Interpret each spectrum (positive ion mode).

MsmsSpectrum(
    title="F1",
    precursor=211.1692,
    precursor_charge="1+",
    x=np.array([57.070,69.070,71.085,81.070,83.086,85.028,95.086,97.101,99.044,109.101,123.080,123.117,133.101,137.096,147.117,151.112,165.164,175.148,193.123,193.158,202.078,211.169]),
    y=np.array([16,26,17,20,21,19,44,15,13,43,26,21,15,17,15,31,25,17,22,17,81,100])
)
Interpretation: Composition C13H23O2+; not identified further. Estimated probability 1.00. Observed at 574 s.
Peak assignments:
57.070 C4H9+
69.070 C5H9+
71.085 C5H11+
81.070 C6H9+
83.086 C6H11+
85.028 C4H5O2+
95.086 C7H11+
97.101 C7H13+
99.044 C5H7O2+
109.101 C8H13+
123.117 C9H15+ (loss of C4H8O2)
133.101 C10H13+ (loss of C3H10O2)
137.096 C9H13O+ (loss of C4H10O)
147.117 C11H15+ (loss of C2H8O2)
151.112 C10H15O+ (loss of C3H8O)
165.164 C12H21+ (loss of CH2O2)
175.148 C13H19+ (loss of 2 H2O)
193.158 C13H21O+ (loss of H2O)
211.169 C13H23O2+ (precursor)

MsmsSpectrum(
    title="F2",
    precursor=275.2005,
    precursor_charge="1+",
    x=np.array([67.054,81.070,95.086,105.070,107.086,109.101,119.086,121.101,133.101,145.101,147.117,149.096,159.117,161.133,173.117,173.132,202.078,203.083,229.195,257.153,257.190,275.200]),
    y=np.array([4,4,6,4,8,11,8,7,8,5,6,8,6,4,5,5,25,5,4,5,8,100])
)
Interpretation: Composition C18H27O2+; not identified further. Estimated probability 1.00. Observed at 575 s.
Peak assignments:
67.054 C5H7+
81.070 C6H9+
95.086 C7H11+
105.070 C8H9+
107.086 C8H11+
109.101 C8H13+
119.086 C9H11+
133.101 C10H13+
145.101 C11H13+
147.117 C11H15+
149.096 C10H13O+
159.117 C12H15+
161.133 C12H17+
173.132 C13H17+
229.195 C17H25+ (loss of CH2O2)
257.190 C18H25O+ (loss of H2O)
275.200 C18H27O2+ (precursor)

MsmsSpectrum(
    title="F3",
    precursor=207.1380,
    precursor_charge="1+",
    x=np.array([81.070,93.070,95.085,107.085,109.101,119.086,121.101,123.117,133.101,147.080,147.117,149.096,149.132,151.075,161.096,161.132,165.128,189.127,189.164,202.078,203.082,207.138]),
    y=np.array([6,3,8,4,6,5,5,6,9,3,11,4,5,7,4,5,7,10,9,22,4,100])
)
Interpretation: Composition C13H19O2+; not identified further. Estimated probability 0.99. Observed at 575 s.
Peak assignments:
81.070 C6H9+
93.070 C7H9+
95.085 C7H11+
107.085 C8H11+
109.101 C8H13+ (loss of C5H6O2)
119.086 C9H11+ (loss of C4H8O2)
123.117 C9H15+ (loss of C4H4O2)
133.101 C10H13+ (loss of C3H6O2)
147.080 C10H11O+ (loss of C3H8O)
147.117 C11H15+ (loss of C2H4O2)
149.096 C10H13O+ (loss of C3H6O)
149.132 C11H17+ (loss of C2H2O2)
151.075 C9H11O2+ (loss of C4H8)
161.096 C11H13O+ (loss of C2H6O)
161.132 C12H17+ (loss of CH2O2)
165.128 C11H17O+ (loss of C2H2O)
189.127 C13H17O+ (loss of H2O)
207.138 C13H19O2+ (precursor)

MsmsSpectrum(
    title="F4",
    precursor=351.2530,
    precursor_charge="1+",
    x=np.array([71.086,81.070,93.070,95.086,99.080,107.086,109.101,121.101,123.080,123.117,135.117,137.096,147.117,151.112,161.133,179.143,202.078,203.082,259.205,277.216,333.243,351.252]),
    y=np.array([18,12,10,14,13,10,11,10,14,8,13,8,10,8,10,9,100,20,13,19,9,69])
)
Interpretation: Best ion formula, uncertain: C21H35O4+. Estimated probability 0.78. Observed at 576 s.
Peak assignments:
71.086 C5H11+
81.070 C6H9+
93.070 C7H9+
95.086 C7H11+
99.080 C6H11O+
107.086 C8H11+
109.101 C8H13+
123.117 C9H15+
135.117 C10H15+
137.096 C9H13O+
147.117 C11H15+
151.112 C10H15O+
161.133 C12H17+
179.143 C12H19O+
259.205 C18H27O+ (loss of C3H8O3)
277.216 C18H29O2+ (loss of C3H6O2)
333.243 C21H33O3+ (loss of H2O)
351.252 C21H35O4+ (precursor)

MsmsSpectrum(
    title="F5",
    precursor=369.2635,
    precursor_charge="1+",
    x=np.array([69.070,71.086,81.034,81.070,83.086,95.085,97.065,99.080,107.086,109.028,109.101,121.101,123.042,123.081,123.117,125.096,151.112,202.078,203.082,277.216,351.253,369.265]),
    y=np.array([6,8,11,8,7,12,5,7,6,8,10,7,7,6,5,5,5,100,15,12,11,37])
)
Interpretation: C21H37O5+; most likely C21H36O5 as [M+H]+. No structure assigned. Observed at 576 s.

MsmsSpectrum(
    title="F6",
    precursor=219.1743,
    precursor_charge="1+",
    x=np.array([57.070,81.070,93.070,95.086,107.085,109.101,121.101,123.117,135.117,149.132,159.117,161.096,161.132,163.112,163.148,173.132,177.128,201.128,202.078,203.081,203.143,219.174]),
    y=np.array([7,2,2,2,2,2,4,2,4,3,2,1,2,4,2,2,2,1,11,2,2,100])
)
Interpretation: Composition C15H23O+; not identified further. Estimated probability 1.00. Observed at 578 s.
Peak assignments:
57.070 C4H9+
81.070 C6H9+
93.070 C7H9+
95.086 C7H11+
107.085 C8H11+
109.101 C8H13+
123.117 C9H15+ (loss of C6H8O)
135.117 C10H15+ (loss of C5H8O)
149.132 C11H17+ (loss of C4H6O)
159.117 C12H15+ (loss of C3H8O)
161.096 C11H13O+ (loss of C4H10)
161.132 C12H17+ (loss of C3H6O)
163.112 C11H15O+ (loss of C4H8)
163.148 C12H19+ (loss of C3H4O)
173.132 C13H17+ (loss of C2H6O)
177.128 C12H17O+ (loss of C3H6)
203.143 C14H19O+ (loss of CH4)
219.174 C15H23O+ (precursor)

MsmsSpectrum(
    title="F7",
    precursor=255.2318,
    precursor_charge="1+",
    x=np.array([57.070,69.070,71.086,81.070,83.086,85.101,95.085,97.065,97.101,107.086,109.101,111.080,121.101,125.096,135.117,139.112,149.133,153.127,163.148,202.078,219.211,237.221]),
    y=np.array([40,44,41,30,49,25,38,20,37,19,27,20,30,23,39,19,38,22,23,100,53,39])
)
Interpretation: C16H31O2+; most likely C16H30O2 as [M+H]+. No structure assigned. Estimated probability 0.94. Observed at 578 s.
Peak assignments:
57.070 C4H9+
69.070 C5H9+
71.086 C5H11+
81.070 C6H9+
83.086 C6H11+
85.101 C6H13+
95.085 C7H11+
97.065 C6H9O+
97.101 C7H13+
107.086 C8H11+
109.101 C8H13+
111.080 C7H11O+
125.096 C8H13O+
135.117 C10H15+
139.112 C9H15O+
153.127 C10H17O+
219.211 C16H27+ (loss of 2 H2O)
237.221 C16H29O+ (loss of H2O)

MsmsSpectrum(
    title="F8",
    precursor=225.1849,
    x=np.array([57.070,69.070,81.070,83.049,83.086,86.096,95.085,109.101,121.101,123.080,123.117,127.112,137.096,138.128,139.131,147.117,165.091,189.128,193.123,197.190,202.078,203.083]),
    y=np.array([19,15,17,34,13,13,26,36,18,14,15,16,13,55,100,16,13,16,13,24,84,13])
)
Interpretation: Neutral losses: CO to 197.190. Low-mass fragments fit 137.096 C9H13O+, 127.112 C8H15O+, 123.117 C9H15+, 109.101 C8H13+, 95.085 C7H11+, 83.086 C6H11+, 83.049 C5H7O+, 81.070 C6H9+, 69.070 C5H9+, 57.070 C4H9+. Observed at 579 s.

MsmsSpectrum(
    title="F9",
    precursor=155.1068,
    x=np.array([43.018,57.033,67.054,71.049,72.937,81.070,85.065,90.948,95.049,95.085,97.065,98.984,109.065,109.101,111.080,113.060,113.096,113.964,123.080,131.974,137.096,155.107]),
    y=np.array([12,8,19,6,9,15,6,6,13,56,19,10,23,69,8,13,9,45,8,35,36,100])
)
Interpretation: Best ion formula, uncertain: C9H15O2+. This spectrum alone may not be enough to confirm it. Estimated probability 0.82. Observed at 580 s.
Peak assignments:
43.018 C2H3O+
57.033 C3H5O+ (loss of C6H10O)
67.054 C5H7+ (loss of C4H8O2)
71.049 C4H7O+ (loss of C5H8O)
81.070 C6H9+ (loss of C3H6O2)
85.065 C5H9O+ (loss of C4H6O)
95.049 C6H7O+ (loss of C3H8O)
95.085 C7H11+ (loss of C2H4O2)
97.065 C6H9O+ (loss of C3H6O)
109.065 C7H9O+ (loss of C2H6O)
109.101 C8H13+ (loss of CH2O2)
111.080 C7H11O+ (loss of C2H4O)
113.060 C6H9O2+ (loss of C3H6)
113.096 C7H13O+ (loss of C2H2O)
137.096 C9H13O+ (loss of H2O)
155.107 C9H15O2+ (precursor)

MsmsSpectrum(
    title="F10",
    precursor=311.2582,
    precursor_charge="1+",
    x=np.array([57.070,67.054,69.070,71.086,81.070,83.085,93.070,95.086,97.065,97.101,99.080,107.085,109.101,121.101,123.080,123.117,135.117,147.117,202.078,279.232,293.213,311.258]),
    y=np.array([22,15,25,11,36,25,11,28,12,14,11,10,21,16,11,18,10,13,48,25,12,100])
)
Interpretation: Composition C19H35O3+; not identified further. Estimated probability 1.00. Observed at 581 s.
Peak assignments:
57.070 C4H9+
67.054 C5H7+
69.070 C5H9+
71.086 C5H11+
81.070 C6H9+
83.085 C6H11+
93.070 C7H9+
95.086 C7H11+
97.065 C6H9O+
97.101 C7H13+
99.080 C6H11O+
107.085 C8H11+
109.101 C8H13+
123.117 C9H15+
135.117 C10H15+
147.117 C11H15+
279.232 C18H31O2+ (loss of CH4O)
311.258 C19H35O3+ (precursor)

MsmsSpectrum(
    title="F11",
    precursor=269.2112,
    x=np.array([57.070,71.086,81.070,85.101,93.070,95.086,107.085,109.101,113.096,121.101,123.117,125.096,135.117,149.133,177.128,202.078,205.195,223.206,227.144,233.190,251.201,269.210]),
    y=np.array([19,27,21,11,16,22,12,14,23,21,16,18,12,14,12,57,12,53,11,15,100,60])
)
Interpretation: C16H29O3+; most likely C16H28O3 as [M+H]+. No structure assigned. Estimated probability 0.71. Observed at 582 s.
Peak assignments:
57.070 C4H9+
71.086 C5H11+
81.070 C6H9+
85.101 C6H13+
93.070 C7H9+
95.086 C7H11+
107.085 C8H11+
109.101 C8H13+
113.096 C7H13O+
123.117 C9H15+
125.096 C8H13O+
135.117 C10H15+
149.133 C11H17+
205.195 C15H25+ (loss of CH2O2 + H2O)
223.206 C15H27O+ (loss of CH2O2)
233.190 C16H25O+ (loss of 2 H2O)
251.201 C16H27O2+ (loss of H2O)
269.210 C16H29O3+ (precursor)

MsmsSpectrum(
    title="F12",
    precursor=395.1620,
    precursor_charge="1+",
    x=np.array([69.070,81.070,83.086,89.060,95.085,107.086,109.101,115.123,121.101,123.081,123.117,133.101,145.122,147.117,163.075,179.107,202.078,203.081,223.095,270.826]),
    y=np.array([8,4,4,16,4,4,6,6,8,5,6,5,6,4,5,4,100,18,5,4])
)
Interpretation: C20H28O6P+; most likely C20H27O6P as [M+H]+. No structure assigned. This scan alone may not settle the call. Estimated probability 0.88. Observed at 584 s.
Peak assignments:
69.070 C5H9+
81.070 C6H9+
83.086 C6H11+
89.060 C4H9O2+
95.085 C7H11+
107.086 C8H11+
109.101 C8H13+
123.117 C9H15+
133.101 C10H13+
145.122 C8H17O2+
147.117 C11H15+
163.075 C10H11O2+
179.107 C11H15O2+
Possible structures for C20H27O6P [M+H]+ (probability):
CCCCOCCOCCOP(=O)(Oc1ccccc1)Oc1ccccc1 (in silico): 16%
something else: 84%

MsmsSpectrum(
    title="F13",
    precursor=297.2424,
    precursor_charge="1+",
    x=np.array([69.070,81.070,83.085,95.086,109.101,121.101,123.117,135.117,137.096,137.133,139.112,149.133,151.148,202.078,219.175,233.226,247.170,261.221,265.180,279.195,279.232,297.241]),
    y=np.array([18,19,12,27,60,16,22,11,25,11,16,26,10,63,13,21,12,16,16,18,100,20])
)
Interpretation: C18H33O3+; most likely C18H32O3 as [M+H]+. No structure assigned. Estimated probability 0.78. Observed at 584 s.
Peak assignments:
69.070 C5H9+
81.070 C6H9+
83.085 C6H11+
95.086 C7H11+
109.101 C8H13+
123.117 C9H15+
135.117 C10H15+
137.096 C9H13O+
137.133 C10H17+
139.112 C9H15O+
149.133 C11H17+
151.148 C11H19+
219.175 C15H23O+ (loss of C3H10O2)
233.226 C17H29+ (loss of CH2O2 + H2O)
261.221 C18H29O+ (loss of 2 H2O)
279.232 C18H31O2+ (loss of H2O)
297.241 C18H33O3+ (precursor)

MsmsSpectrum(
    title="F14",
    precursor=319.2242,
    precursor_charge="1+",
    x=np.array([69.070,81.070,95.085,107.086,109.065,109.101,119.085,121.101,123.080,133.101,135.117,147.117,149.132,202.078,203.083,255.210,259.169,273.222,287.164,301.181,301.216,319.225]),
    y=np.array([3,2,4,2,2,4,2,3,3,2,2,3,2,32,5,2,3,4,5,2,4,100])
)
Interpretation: Composition C18H32NaO3+; not identified further. This ion alone may not settle the call. Observed at 584 s.

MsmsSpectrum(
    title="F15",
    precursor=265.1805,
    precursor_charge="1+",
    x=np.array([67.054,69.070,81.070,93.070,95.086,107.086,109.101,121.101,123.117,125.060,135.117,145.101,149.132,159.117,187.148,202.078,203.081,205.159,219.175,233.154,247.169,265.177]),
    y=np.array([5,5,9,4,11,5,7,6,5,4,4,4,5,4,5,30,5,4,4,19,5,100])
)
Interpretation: Neutral losses: H2O to 247.169, CH4O to 233.154, CH2O2 to 219.175, C2H4O2 to 205.159. Low-mass fragments fit 159.117 C12H15+, 149.132 C11H17+, 145.101 C11H13+, 135.117 C10H15+, 125.060 C7H9O2+, 123.117 C9H15+, 109.101 C8H13+, 107.086 C8H11+, 95.086 C7H11+, 93.070 C7H9+, 81.070 C6H9+, 69.070 C5H9+, 67.054 C5H7+. Observed at 585 s.

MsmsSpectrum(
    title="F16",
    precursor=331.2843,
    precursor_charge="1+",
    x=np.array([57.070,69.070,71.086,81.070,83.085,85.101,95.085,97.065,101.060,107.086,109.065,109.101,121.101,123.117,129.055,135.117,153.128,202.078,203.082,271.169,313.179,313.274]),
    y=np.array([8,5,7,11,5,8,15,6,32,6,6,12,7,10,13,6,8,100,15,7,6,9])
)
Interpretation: Best ion formula, uncertain: C19H39O4+. Observed at 585 s.

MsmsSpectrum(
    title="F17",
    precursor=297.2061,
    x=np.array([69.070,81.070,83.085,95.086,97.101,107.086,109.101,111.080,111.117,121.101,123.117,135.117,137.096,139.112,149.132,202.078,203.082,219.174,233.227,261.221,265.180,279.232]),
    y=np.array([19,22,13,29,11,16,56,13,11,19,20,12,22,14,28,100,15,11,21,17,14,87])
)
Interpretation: Composition C17H29O4+; not identified further. Estimated probability 0.91. Observed at 586 s.
Peak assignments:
69.070 C5H9+
81.070 C6H9+
83.085 C6H11+
95.086 C7H11+
97.101 C7H13+
107.086 C8H11+
109.101 C8H13+
111.080 C7H11O+
111.117 C8H15+
123.117 C9H15+
135.117 C10H15+
137.096 C9H13O+
139.112 C9H15O+
149.132 C11H17+
219.174 C15H23O+ (loss of C2H6O3)
265.180 C16H25O3+ (loss of CH4O)

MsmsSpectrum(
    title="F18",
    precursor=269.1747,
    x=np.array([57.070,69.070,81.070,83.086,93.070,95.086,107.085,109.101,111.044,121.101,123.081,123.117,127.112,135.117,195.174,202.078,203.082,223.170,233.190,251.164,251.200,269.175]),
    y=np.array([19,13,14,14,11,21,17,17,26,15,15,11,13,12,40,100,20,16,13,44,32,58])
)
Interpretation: C15H25O4+; most likely C15H24O4 as [M+H]+. No structure assigned. Estimated probability 0.83. Observed at 588 s.
Peak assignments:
57.070 C4H9+
69.070 C5H9+
81.070 C6H9+
83.086 C6H11+
93.070 C7H9+
95.086 C7H11+
107.085 C8H11+
109.101 C8H13+
111.044 C6H7O2+
123.117 C9H15+
127.112 C8H15O+
135.117 C10H15+
195.174 C13H23O+ (loss of C2H2O3)
223.170 C14H23O2+ (loss of CH2O2)
251.164 C15H23O3+ (loss of H2O)
269.175 C15H25O4+ (precursor)

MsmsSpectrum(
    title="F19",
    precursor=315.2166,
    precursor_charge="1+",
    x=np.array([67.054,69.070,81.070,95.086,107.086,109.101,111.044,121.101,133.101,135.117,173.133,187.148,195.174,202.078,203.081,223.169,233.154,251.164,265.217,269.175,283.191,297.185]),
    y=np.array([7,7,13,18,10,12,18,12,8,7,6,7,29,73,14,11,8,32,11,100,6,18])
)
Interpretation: C17H31O5+; most likely C17H30O5 as [M+H]+. No structure assigned. Estimated probability 0.82. Observed at 588 s.
Peak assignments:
67.054 C5H7+
69.070 C5H9+
81.070 C6H9+
95.086 C7H11+
107.086 C8H11+
109.101 C8H13+
111.044 C6H7O2+
133.101 C10H13+
135.117 C10H15+
173.133 C13H17+
187.148 C14H19+
195.174 C13H23O+
223.169 C14H23O2+ (loss of C3H8O3)
233.154 C15H21O2+ (loss of C2H10O3)
251.164 C15H23O3+ (loss of C2H8O2)
269.175 C15H25O4+ (loss of C2H6O)
283.191 C16H27O4+ (loss of CH4O)

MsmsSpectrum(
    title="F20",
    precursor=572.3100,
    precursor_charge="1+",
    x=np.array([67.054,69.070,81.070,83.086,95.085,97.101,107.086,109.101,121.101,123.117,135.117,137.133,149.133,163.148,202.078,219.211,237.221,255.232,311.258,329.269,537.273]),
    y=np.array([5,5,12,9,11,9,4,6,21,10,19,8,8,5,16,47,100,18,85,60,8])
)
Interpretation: Probably SQMG 16:1, C25H46O11S, as [M+NH4]+. Estimated probability 0.78. Observed at 589 s.
Peak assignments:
67.054 C5H7+
69.070 C5H9+
81.070 C6H9+
83.086 C6H11+
95.085 C7H11+
97.101 C7H13+
107.086 C8H11+
109.101 C8H13+
123.117 C9H15+
135.117 C10H15+
137.133 C10H17+
149.133 C11H17+
163.148 C12H19+
219.211 C16H27+
237.221 C16H29O+
255.232 C16H31O2+
311.258 C19H35O3+
329.269 C19H37O4+
537.273 C25H45O10S+ (loss of H2O + NH3)

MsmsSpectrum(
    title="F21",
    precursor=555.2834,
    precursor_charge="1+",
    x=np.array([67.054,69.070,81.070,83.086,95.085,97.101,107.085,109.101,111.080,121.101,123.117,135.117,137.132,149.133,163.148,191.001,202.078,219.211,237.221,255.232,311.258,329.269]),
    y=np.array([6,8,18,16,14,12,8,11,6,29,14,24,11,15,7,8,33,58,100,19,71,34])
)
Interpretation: C25H47O11S+; most likely C25H46O11S as [M+H]+. No structure assigned. Estimated probability 0.86. Observed at 589 s.
Peak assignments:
67.054 C5H7+
69.070 C5H9+
81.070 C6H9+
83.086 C6H11+
95.085 C7H11+
97.101 C7H13+
107.085 C8H11+
109.101 C8H13+
111.080 C7H11O+
123.117 C9H15+
135.117 C10H15+
137.132 C10H17+
149.133 C11H17+
163.148 C12H19+
191.001 C6H7O5S+
219.211 C16H27+
237.221 C16H29O+
255.232 C16H31O2+
311.258 C19H35O3+
329.269 C19H37O4+

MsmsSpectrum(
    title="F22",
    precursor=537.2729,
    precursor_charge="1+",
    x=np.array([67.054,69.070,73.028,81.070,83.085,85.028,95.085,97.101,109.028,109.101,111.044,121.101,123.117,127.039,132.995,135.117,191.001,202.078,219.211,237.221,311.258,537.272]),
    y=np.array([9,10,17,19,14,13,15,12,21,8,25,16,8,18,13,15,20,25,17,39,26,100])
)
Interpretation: Best ion formula, uncertain: C25H45O10S+. This ion alone may not settle the call. Estimated probability 0.89. Observed at 590 s.
Peak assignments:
67.054 C5H7+
69.070 C5H9+
73.028 C3H5O2+
81.070 C6H9+
83.085 C6H11+
85.028 C4H5O2+
95.085 C7H11+
97.101 C7H13+
109.028 C6H5O2+
109.101 C8H13+
111.044 C6H7O2+
123.117 C9H15+
127.039 C6H7O3+
132.995 C4H5O3S+
135.117 C10H15+
191.001 C6H7O5S+
219.211 C16H27+
237.221 C16H29O+
311.258 C19H35O3+
537.272 C25H45O10S+ (precursor)

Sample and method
Listed for the study as a whole: Synechococcus, environmental samples
Acquired on: Orbitrap Exploris 480
Sample: material: DOM extract with high algal extract (45 ug); method: Pos mode, MS2, Orbitrap Exploris 480, C18
Project: DOM Interlab Ring Trial LCMS - Lab 26
Accession: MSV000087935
